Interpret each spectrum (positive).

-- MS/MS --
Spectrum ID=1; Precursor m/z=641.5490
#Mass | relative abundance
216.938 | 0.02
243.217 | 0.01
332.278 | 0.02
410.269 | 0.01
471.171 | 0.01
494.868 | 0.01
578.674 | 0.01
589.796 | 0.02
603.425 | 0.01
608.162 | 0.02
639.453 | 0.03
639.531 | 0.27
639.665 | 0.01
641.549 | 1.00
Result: Best ion formula, uncertain: C42H73O4+. Another ion of the same compound would help confirm this. Retention 822 s.

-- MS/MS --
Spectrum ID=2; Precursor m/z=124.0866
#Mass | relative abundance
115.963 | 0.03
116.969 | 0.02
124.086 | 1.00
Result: Ion formula C6H10N3+; adduct and structure open. This scan alone may not settle the call. Retention 763 s.

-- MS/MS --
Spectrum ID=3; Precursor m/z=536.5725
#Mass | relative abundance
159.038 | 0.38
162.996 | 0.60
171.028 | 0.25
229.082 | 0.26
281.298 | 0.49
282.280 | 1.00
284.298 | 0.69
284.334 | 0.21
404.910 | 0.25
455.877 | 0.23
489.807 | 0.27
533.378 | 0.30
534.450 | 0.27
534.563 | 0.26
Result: Best ion formula, uncertain: C36H74NO+. This scan alone may not settle the call. Retention 860 s.

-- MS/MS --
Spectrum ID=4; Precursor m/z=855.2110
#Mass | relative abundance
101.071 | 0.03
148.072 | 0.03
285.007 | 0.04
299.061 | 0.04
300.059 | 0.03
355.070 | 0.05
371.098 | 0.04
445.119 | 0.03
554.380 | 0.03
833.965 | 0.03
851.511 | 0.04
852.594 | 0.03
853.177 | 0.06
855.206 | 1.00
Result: Best ion formula, uncertain: C42H40NaO18+. This scan alone may not settle the call. Retention 806 s.

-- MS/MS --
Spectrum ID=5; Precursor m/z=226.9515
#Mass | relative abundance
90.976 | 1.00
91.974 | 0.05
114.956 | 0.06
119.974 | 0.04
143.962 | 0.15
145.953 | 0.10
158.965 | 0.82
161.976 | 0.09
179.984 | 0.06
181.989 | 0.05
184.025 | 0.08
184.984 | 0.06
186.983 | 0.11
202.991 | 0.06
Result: Likely inorganic or metal-containing ion. Retention 854 s.

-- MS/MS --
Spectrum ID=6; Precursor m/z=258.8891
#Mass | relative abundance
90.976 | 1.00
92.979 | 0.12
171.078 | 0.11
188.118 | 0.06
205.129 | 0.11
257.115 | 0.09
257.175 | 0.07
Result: Probably not a sample metabolite as such: salt cluster ion, CH5O4Cl2Na3K+. This scan alone may not settle the call. Retention 848 s.

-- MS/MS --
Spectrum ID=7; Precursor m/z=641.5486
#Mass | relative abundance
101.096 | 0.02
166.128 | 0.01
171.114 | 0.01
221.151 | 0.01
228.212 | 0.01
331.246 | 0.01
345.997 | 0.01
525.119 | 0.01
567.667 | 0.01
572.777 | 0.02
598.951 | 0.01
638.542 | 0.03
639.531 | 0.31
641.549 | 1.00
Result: Best ion formula, uncertain: C42H73O4+. Another ion of the same compound would help confirm this. Retention 820 s.

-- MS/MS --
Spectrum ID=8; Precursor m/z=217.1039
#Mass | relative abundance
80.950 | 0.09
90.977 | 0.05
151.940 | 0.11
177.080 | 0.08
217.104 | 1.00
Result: Likely inorganic or metal-containing ion. This scan alone may not settle the call. Retention 787 s.

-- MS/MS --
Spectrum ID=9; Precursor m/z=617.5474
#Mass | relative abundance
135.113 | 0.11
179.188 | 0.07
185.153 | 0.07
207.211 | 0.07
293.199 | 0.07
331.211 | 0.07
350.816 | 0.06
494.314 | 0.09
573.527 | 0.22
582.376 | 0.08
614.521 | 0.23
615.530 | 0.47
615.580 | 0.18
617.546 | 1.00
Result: Best ion formula, uncertain: C40H73O4+. This scan alone may not settle the call. Retention 767 s.

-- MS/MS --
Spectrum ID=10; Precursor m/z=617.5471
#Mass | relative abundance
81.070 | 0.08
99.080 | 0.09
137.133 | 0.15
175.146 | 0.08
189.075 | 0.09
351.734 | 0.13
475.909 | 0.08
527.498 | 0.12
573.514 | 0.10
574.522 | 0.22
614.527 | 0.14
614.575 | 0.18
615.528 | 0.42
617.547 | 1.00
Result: Best ion formula, uncertain: C40H73O4+. This scan alone may not settle the call. Retention 772 s.

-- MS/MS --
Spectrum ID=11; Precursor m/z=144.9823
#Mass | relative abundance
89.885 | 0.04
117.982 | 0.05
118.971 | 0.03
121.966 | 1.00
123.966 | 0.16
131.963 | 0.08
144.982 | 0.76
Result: Likely inorganic or metal-containing ion. Retention 830 s.

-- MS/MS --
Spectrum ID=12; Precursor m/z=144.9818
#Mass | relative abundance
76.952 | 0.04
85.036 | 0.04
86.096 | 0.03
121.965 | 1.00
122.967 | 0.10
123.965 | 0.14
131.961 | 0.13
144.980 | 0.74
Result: Likely inorganic or metal-containing ion. Retention 866 s.

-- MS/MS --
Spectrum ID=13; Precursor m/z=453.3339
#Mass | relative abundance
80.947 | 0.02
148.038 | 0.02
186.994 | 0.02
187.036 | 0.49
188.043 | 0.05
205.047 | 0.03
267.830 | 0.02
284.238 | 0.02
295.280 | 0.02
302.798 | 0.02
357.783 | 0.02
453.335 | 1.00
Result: Best ion formula, uncertain: C30H45O3+. This scan alone may not settle the call. Retention 765 s.

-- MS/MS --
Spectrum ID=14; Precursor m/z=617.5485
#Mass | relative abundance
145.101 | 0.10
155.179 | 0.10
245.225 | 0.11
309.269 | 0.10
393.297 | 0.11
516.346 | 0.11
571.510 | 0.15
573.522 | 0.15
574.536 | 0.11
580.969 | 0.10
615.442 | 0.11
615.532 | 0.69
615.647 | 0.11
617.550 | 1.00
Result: Best ion formula, uncertain: C40H73O4+. This scan alone may not settle the call. Retention 765 s.

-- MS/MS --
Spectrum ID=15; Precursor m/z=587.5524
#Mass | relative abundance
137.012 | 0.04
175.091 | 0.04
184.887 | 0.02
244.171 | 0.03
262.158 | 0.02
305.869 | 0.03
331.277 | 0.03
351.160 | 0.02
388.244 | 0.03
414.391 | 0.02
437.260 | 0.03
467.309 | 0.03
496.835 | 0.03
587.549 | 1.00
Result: Best ion formula, uncertain: C36H72N2NaO2+. Another ion of the same compound would help confirm this. Retention 797 s.

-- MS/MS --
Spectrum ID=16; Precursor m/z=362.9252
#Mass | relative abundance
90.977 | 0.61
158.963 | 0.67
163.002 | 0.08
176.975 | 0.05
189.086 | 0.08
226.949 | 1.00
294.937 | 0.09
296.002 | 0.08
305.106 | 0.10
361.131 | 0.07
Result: Likely inorganic or metal-containing ion. Retention 868 s.

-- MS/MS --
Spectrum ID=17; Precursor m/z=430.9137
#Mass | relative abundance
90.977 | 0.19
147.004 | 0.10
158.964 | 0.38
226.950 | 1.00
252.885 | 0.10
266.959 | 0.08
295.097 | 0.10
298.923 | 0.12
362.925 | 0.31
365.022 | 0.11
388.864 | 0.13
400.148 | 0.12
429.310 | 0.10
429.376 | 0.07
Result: Likely inorganic or metal-containing ion. Retention 868 s.

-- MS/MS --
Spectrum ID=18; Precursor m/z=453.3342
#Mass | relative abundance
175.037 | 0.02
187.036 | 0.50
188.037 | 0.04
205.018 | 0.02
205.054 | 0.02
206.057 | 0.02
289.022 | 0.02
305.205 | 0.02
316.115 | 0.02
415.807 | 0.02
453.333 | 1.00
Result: Best ion formula, uncertain: C30H45O3+. This scan alone may not settle the call. Retention 764 s.

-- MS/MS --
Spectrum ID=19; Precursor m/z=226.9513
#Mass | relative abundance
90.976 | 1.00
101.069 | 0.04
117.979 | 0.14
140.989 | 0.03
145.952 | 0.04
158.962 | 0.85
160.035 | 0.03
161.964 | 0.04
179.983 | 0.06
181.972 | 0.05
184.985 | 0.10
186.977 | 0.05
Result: Likely inorganic or metal-containing ion. Retention 855 s.

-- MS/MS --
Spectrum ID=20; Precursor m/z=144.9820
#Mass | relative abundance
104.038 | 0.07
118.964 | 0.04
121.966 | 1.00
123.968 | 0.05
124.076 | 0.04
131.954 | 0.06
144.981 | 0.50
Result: Likely inorganic or metal-containing ion. Retention 864 s.

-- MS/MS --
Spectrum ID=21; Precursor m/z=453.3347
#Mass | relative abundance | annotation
174.042 | 0.02 | 
187.038 | 0.43 | C11H7O3+
188.040 | 0.04 | 
205.050 | 0.03 | 
282.075 | 0.01 | 
284.815 | 0.02 | 
314.985 | 0.02 | 
451.324 | 0.03 | 
453.334 | 1.00 | precursor
Result: Best ion formula, uncertain: C30H45O3+. This scan alone may not settle the call. Retention 767 s.

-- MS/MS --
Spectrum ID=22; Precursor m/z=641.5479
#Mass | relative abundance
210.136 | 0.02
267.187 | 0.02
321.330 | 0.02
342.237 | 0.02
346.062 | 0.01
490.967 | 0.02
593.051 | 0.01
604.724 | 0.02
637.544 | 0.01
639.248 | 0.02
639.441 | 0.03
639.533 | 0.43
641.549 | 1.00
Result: Best ion formula, uncertain: C42H73O4+. Another ion of the same compound would help confirm this. Retention 821 s.

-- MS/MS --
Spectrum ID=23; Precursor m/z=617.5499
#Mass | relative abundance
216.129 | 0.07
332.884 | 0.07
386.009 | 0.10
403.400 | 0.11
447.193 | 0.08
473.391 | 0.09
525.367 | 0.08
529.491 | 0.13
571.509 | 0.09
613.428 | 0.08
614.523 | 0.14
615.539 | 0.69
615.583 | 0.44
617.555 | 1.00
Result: Best ion formula, uncertain: C40H73O4+. Retention 828 s.

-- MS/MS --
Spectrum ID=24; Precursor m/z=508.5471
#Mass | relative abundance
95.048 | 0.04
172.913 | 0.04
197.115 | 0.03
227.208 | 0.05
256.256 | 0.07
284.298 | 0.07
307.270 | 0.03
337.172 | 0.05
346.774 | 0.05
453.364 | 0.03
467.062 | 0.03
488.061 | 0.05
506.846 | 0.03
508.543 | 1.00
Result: Best ion formula, uncertain: C34H70NO+. This scan alone may not settle the call. Retention 778 s.

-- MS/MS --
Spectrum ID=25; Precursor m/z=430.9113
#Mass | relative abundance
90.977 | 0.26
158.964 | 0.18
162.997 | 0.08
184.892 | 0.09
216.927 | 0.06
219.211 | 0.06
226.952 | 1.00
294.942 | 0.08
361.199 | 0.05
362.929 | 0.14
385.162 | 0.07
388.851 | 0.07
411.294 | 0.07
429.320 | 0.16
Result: Likely inorganic or metal-containing ion. Retention 869 s.

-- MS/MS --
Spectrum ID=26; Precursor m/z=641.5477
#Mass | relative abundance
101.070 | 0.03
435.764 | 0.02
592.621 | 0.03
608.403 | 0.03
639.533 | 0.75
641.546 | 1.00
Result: Tentative formulas, best first: C37H73N2O6+ 0.10. Retention 867 s.

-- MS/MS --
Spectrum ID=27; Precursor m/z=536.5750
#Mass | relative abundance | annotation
184.892 | 0.03 | 
218.008 | 0.03 | 
230.992 | 0.04 | 
281.299 | 0.12 | 
282.279 | 0.28 | C18H36NO+
283.289 | 0.07 | 
284.296 | 0.20 | C18H38NO+
285.326 | 0.03 | 
299.308 | 0.05 | 
307.223 | 0.03 | 
345.191 | 0.04 | 
489.820 | 0.03 | 
534.564 | 0.03 | 
536.575 | 1.00 | precursor
Result: Best ion formula, uncertain: C36H74NO+. This scan alone may not settle the call. Retention 862 s.

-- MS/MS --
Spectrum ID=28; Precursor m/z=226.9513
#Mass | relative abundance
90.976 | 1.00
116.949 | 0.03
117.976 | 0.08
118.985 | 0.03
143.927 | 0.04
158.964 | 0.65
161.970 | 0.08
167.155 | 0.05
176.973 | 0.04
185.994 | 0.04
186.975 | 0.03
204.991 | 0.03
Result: Probably not a sample metabolite as such: salt cluster ion, C3HO4F3Na3+. This scan alone may not settle the call. Retention 856 s.

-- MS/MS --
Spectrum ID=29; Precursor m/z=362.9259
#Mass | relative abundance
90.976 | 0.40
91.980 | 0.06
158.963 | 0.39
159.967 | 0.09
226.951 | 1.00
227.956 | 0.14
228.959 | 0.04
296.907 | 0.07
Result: Likely inorganic or metal-containing ion. Retention 869 s.

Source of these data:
Instrument: maXis
Study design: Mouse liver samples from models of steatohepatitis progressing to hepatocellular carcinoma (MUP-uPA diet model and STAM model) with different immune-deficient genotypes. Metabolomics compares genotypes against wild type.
Run type: blank
Title: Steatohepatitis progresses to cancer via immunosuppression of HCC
